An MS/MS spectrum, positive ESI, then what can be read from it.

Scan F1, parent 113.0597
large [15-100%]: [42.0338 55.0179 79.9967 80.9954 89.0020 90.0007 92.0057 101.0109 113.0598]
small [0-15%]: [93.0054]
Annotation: Ion formula probably C6H9O2+. Possibly formed in the source. Much of the strong signal is not assigned to this ion. The spectrum may be mixed. Observed at 314 s. CE 30.

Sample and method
Source: Lacticaseibacillus casei
MS platform: Thermo Orbitrap Exploris 120
Run details: method: positive ion mode, reversed phase; dose: 1.5 mM; treatment: hydrogen peroxide oxidative stress; material: bacterial cells; medium: MRS; genotype: evolved strain; time: 2 hours
Title: Study on the metabolic pathways of evolutionary Lacticaseibacillus casei and wild-type Lacticaseibacillus casei under oxidative stress
